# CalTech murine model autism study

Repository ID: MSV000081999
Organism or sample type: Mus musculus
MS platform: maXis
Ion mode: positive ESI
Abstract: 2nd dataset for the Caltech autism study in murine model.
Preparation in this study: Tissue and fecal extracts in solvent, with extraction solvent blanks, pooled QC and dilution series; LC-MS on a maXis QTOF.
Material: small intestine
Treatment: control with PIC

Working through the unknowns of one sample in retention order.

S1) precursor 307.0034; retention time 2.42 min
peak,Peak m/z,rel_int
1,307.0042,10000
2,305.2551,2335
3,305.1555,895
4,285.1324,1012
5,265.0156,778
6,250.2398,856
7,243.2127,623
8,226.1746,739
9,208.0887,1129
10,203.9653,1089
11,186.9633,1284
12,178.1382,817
The ion is C10H9ClN4NaO2S+. Another ion of the same compound would help confirm this.

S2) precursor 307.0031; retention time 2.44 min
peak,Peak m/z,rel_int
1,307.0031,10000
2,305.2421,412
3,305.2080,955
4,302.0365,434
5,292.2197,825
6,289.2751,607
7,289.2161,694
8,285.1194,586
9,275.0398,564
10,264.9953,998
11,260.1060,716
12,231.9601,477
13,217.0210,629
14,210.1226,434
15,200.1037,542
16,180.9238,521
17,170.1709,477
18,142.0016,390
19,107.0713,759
The ion is C10H9ClN4NaO2S+. Another ion of the same compound would help confirm this.

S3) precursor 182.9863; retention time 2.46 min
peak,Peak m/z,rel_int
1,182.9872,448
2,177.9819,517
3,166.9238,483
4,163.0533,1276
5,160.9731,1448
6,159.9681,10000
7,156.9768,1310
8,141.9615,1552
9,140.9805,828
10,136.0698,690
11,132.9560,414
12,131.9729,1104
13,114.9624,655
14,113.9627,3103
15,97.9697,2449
Likely inorganic or metal-containing ion. Estimated probability 0.80.

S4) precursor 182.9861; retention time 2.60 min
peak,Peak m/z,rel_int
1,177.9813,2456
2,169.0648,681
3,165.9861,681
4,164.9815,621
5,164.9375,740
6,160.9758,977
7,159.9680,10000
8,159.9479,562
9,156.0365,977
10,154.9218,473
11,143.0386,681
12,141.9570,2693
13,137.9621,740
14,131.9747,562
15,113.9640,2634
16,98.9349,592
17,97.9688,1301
Likely inorganic or metal-containing ion. Estimated probability 0.80.

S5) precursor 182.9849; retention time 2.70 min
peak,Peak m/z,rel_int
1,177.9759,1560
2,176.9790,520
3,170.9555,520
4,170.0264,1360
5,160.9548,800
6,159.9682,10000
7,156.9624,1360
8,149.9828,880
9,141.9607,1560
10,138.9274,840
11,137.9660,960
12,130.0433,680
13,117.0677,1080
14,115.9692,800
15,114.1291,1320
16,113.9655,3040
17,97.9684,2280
Likely inorganic or metal-containing ion. Estimated probability 0.80.

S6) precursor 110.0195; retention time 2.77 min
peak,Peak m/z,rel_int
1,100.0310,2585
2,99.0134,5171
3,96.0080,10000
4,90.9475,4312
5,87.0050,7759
Reads as magnesium adduct ion (MgC2H7O2Na+). A better scan would help confirm this. Estimated probability 0.80.

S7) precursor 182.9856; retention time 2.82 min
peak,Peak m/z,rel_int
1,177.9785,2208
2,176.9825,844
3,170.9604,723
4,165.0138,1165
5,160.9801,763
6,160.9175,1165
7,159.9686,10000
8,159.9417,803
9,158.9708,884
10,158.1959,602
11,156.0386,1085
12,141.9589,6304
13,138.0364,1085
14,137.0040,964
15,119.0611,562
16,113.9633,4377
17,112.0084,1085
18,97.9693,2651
Likely inorganic or metal-containing ion. Estimated probability 0.80.

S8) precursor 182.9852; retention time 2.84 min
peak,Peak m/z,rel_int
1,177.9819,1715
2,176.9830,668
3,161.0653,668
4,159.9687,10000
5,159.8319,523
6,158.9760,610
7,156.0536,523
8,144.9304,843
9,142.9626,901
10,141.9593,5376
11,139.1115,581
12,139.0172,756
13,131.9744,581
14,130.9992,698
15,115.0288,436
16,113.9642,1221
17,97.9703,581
Likely inorganic or metal-containing ion. Estimated probability 0.80.

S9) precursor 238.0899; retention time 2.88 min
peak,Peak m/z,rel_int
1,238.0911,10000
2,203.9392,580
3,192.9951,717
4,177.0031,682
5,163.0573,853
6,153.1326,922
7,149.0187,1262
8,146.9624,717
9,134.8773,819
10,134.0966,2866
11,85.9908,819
Mass differences fit C2H5NO2 to 163.0573. Low-mass fragments fit 134.0966 C9H12N+.

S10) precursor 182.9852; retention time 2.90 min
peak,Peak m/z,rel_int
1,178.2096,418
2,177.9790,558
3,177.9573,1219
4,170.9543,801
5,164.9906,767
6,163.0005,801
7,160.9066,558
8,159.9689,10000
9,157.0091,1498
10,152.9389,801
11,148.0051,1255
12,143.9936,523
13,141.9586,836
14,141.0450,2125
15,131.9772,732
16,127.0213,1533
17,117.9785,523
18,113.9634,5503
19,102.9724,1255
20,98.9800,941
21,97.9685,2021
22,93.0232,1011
Likely inorganic or metal-containing ion. Estimated probability 0.65.

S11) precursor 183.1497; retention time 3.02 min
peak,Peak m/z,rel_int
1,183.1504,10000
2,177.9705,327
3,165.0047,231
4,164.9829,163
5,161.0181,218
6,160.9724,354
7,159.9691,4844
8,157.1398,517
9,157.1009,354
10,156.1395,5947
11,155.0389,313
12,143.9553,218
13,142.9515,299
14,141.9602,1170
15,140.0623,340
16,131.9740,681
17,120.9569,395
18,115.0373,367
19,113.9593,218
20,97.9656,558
The ion is C10H19N2O+. A better scan would help confirm this.

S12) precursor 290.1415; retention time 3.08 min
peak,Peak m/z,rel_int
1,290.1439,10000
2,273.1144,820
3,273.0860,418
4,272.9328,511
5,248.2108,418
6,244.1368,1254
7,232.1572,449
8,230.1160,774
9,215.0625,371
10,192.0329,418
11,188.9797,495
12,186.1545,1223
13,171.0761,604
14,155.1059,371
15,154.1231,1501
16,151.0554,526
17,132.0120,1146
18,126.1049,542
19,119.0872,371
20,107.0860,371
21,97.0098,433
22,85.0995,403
Mass differences fit NH3 to 273.1144, CH2O2 to 244.1368. Low-mass fragments fit 154.1231 C9H16NO+, 107.0860 C8H11+.

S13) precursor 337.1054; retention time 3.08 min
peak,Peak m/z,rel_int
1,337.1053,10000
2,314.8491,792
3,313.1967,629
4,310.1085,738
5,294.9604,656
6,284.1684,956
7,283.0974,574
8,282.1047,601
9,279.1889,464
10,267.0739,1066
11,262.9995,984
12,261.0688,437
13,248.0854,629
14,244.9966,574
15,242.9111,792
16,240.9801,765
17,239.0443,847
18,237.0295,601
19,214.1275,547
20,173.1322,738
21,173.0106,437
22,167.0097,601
The ion is C18H18NaO5+. Another ion of the same compound would help confirm this.

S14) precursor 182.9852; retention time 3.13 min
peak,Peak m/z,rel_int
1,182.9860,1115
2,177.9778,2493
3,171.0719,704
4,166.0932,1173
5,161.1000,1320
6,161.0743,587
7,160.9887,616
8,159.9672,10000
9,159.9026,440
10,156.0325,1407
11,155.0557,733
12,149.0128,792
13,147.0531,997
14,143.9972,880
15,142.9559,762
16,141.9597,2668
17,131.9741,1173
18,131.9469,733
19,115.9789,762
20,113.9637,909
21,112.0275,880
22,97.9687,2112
Likely inorganic or metal-containing ion. Estimated probability 0.80.

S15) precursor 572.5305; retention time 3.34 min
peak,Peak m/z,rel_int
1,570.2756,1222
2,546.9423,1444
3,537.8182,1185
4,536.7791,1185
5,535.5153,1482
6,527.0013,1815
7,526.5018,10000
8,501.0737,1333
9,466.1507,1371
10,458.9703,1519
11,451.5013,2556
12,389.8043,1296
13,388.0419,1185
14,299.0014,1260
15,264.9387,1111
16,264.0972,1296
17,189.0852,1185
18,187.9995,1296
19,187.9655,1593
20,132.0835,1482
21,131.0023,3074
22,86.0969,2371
Low-mass fragments fit 86.0969 C5H12N+. Commonly read as 86.0969 (leucine or isoleucine immonium), though other structures fit.
